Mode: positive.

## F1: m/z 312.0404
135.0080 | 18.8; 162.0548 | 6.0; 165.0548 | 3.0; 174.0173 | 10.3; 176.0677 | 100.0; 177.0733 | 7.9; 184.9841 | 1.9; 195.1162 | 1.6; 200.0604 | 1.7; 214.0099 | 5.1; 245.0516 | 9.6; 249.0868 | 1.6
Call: Unassigned. tR 0.3 min.

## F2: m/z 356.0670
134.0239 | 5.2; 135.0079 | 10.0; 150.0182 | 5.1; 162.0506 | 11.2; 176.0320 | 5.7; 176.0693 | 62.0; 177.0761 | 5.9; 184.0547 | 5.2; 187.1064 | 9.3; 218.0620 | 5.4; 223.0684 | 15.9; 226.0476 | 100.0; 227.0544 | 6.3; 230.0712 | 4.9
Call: Formula candidates: C10H19N3O7PS+, score 0.12. tR 0.4 min.

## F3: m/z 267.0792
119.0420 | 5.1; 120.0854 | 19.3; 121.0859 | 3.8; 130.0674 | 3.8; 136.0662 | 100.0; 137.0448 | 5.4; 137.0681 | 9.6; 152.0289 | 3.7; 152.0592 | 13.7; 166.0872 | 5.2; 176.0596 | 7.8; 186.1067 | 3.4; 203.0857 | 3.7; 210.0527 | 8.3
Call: Formula candidates: C12H15N2O3S+, score 0.42. tR 0.5 min.

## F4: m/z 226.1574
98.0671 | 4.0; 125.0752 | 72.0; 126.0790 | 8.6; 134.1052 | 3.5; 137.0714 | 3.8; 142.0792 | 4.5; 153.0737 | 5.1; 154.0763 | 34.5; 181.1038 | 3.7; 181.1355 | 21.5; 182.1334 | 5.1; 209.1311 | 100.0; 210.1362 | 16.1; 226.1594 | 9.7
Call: Losses from the precursor: NH3 to 209.1311, CH3NO to 181.1355. tR 0.8 min.

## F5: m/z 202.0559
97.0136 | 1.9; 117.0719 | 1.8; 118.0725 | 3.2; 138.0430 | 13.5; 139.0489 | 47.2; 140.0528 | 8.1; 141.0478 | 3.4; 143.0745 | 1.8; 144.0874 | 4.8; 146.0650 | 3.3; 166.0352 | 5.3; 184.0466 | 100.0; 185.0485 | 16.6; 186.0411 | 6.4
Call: Losses from the precursor: H2O to 184.0466. tR 1.1 min.

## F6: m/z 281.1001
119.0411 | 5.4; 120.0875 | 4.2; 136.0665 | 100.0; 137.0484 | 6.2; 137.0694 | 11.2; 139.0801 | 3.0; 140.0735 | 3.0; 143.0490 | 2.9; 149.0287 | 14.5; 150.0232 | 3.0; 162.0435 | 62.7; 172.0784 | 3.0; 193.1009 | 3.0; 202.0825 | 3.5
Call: Likely formula C10H12N6O4 ([M+H]+, ion C10H13N6O4+). Some main peaks are unassigned, so the spectrum may be mixed. tR 1.1 min.

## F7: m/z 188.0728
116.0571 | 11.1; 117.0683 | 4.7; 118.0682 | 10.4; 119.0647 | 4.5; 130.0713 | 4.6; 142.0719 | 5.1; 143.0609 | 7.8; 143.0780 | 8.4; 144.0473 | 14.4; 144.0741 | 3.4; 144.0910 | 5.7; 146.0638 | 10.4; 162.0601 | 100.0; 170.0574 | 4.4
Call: Best ion formula, uncertain: C11H10NO2+. This scan alone may not settle the call. Some main peaks are unassigned, so the spectrum may be mixed. tR 1.5 min.

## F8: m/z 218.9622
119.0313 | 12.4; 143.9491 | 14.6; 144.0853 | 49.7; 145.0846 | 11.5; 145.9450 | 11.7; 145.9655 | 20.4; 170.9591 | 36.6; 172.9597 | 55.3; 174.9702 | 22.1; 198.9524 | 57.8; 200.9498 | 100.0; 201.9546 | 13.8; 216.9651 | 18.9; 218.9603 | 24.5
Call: Losses from the precursor: H2O to 200.9498, CH4S to 170.9591. tR 1.8 min.

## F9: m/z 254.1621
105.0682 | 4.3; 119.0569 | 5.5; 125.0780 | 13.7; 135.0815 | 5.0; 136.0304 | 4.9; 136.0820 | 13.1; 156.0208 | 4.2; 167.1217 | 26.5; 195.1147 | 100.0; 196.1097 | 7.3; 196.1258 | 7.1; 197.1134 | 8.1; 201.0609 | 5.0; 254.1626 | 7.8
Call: Best ion formula, uncertain: C11H20N5O2+. This scan alone may not settle the call. (p = 0.71). tR 1.8 min.
Peak formulas, by exact mass: 105.0682: C8H9+; 195.1147: C10H15N2O2+; 196.1097: C9H14N3O2+; 254.1626: C11H20N5O2+ precursor
Structure candidates for C11H19N5O2 [M+H]+, most likely first: Verpacamide A, NC(N)=NCCCC1NC(=O)C2CCCN2C1=O 0.39; something else 0.61

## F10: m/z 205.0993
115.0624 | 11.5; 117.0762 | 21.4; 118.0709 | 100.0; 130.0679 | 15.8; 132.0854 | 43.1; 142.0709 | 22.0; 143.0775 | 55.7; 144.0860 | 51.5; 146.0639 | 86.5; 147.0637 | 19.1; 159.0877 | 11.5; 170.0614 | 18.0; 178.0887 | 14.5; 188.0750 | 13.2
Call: Likely formula C11H12N2O2 ([M+H]+, ion C11H13N2O2+). Some main peaks are unassigned, so the spectrum may be mixed. tR 2.5 min.

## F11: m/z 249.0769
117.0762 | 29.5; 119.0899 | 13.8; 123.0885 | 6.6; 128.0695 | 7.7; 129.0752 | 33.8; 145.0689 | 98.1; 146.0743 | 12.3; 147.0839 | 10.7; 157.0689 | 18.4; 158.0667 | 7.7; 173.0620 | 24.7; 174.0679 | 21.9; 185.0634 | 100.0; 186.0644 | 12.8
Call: Best ion formula, uncertain: C13H13O5+. Some main peaks are unassigned, so the spectrum may be mixed. tR 2.5 min.

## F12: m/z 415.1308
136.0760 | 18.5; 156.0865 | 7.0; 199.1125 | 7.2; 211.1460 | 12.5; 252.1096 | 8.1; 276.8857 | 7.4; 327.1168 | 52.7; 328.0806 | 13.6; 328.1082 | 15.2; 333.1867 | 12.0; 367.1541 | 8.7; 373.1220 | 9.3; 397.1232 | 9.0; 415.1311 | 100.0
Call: Losses from the precursor: H2O to 397.1232, C2H2O to 373.1220. tR 2.9 min.

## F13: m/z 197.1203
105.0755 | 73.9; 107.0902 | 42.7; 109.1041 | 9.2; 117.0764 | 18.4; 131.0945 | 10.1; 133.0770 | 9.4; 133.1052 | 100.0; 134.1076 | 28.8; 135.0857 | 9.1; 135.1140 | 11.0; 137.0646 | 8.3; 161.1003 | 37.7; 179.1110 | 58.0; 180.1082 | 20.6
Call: Losses from the precursor: H2O to 179.1110, 2 H2O to 161.1003, CH2O2 + H2O to 133.1052. tR 3.2 min.

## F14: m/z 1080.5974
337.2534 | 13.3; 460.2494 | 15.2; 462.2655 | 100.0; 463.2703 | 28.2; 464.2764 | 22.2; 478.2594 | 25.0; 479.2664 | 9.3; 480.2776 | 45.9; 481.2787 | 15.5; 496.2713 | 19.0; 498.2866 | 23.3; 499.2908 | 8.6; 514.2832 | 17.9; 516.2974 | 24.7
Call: Likely formula C26H45NO8S ([2M+NH4]+, ion C52H94N3O16S2+). Likely class: Steroids and steroid derivatives. This ion alone may not settle the call. (p = 0.85). tR 3.5 min.

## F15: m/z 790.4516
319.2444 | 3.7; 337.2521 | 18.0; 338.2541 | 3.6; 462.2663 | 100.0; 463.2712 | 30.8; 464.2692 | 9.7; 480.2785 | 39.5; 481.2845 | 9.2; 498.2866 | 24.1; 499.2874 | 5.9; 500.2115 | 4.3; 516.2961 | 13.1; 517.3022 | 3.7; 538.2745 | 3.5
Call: Likely formula C42H59N7O8 ([M+H]+, ion C42H60N7O8+). This scan alone may not settle the call. (p = 0.76). tR 4.1 min.
Structure candidates for C42H59N7O8 [M+H]+, most likely first: CCC(C)C(NC(=O)C(N)CC(C)C)C(=O)NC(C(=O)NC(Cc1ccc(O)cc1)C(=O)N1CCCC1C(=O)NC(Cc1c[nH]c2ccccc12)C(=O)O)C(C)C 0.23; something else 0.77

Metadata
Source given for the study: animalia
Mass spectrometer: maXis
Preparation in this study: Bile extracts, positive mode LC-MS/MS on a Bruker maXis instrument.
Method: positive mode LC-MS/MS, maXis
Material: bile
Project: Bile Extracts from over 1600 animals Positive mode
